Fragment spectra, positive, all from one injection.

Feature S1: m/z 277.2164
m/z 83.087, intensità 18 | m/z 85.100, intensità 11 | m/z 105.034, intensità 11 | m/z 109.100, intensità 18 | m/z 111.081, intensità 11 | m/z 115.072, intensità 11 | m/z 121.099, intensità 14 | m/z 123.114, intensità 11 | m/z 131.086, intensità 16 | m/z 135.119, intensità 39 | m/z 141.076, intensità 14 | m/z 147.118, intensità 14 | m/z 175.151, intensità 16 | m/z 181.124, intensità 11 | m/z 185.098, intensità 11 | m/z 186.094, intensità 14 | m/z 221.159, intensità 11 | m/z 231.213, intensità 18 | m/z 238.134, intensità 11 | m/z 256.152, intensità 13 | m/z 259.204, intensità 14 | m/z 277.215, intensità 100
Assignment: Tentative composition C18H29O2+. Elutes at 5.4 min.

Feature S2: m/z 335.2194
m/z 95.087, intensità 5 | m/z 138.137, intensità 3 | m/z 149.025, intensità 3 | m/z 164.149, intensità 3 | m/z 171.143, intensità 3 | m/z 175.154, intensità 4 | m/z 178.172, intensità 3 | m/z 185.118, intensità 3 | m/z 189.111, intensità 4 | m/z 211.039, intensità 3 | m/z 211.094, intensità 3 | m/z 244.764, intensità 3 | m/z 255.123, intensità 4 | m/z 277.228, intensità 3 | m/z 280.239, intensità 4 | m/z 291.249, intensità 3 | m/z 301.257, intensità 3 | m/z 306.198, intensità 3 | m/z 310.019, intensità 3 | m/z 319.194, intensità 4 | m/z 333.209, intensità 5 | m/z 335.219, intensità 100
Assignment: Tentative composition C18H32NaO4+. Another ion of the same compound would help confirm this. Elutes at 5.3 min.

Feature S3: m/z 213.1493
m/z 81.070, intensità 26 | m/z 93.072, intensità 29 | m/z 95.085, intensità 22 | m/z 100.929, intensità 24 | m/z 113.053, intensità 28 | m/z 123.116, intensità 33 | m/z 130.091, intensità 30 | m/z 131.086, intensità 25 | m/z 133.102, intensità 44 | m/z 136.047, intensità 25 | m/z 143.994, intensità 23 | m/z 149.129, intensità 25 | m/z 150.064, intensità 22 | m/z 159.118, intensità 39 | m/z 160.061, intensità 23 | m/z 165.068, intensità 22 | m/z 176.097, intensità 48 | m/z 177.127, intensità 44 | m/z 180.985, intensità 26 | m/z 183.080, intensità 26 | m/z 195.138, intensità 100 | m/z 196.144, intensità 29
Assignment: The ion is C12H21O3+. Elutes at 5.5 min.

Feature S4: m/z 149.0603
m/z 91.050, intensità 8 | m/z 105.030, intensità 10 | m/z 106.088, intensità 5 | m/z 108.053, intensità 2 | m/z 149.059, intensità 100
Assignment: Likely formula C9H8O2 ([M+H]+, ion C9H9O2+). Elutes at 5.3 min.

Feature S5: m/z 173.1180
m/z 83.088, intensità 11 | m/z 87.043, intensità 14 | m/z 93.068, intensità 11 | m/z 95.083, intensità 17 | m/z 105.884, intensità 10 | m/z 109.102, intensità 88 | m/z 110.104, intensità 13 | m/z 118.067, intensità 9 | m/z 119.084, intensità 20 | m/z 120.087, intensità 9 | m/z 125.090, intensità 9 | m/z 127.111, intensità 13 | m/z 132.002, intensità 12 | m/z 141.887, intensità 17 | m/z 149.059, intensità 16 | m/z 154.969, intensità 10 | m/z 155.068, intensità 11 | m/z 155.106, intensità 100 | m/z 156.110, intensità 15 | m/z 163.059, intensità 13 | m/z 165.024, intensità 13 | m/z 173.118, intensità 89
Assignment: Likely formula C9H16O3 ([M+H]+, ion C9H17O3+). Elutes at 5.4 min.
Peaks: m/z 87.043 C4H7O2+ (loss of C5H10O); m/z 109.102 C8H13+ (loss of CH2O2 + H2O); m/z 119.084 C9H11+ (loss of 3 H2O); m/z 127.111 C8H15O+ (loss of CH2O2); m/z 155.106 C9H15O2+ (loss of H2O); m/z 173.118 C9H17O3+ (precursor)

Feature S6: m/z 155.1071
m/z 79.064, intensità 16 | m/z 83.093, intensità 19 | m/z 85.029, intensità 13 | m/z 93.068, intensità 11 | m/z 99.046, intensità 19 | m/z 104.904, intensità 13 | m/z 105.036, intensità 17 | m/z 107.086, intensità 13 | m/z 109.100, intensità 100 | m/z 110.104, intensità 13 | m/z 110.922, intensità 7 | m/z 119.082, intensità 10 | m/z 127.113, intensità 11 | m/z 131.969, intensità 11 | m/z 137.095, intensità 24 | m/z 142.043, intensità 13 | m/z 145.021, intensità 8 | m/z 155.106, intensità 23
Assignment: Likely formula C9H14O2 ([M+H]+, ion C9H15O2+). Elutes at 5.4 min.
Peaks: m/z 85.029 C4H5O2+ (loss of C5H10); m/z 107.086 C8H11+ (loss of CH4O2); m/z 109.100 C8H13+ (loss of CH2O2); m/z 127.113 C8H15O+ (loss of CO); m/z 137.095 C9H13O+ (loss of H2O); m/z 155.106 C9H15O2+ (precursor)

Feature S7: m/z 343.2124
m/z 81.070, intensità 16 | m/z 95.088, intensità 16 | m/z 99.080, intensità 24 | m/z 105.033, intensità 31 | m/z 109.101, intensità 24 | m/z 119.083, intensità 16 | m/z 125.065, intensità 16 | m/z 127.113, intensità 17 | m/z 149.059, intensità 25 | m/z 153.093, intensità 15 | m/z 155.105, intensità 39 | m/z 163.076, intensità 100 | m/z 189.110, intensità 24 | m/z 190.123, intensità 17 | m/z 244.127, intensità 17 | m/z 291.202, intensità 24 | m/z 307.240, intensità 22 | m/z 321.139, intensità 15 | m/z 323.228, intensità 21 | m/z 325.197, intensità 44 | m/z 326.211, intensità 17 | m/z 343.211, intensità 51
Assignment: Small ions: 109.101 C8H13+, 81.070 C6H9+. No confident formula. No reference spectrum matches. Elutes at 5.3 min.

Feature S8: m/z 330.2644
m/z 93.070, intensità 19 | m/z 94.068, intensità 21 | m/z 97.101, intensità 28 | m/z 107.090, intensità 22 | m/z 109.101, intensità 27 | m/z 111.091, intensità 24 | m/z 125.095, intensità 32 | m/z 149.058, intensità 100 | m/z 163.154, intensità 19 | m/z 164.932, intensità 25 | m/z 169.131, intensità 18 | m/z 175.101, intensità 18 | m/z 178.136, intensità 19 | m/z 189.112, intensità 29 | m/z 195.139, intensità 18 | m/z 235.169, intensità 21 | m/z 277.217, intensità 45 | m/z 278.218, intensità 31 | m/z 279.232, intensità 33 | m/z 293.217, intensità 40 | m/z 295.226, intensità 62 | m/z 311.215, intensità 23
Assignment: Tentative composition C18H36NO4+. Elutes at 5.2 min.

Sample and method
Organism or sample type: Homo sapiens
MS platform: maXis (Bruker Daltonics maXis series)
Study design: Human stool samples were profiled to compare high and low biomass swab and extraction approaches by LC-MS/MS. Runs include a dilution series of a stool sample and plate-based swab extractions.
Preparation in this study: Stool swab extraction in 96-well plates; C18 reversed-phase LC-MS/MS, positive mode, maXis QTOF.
Sample: material: human stool
Title: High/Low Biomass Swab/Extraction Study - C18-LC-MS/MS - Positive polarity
Keywords: HighBiomass, LowBiomass
MassIVE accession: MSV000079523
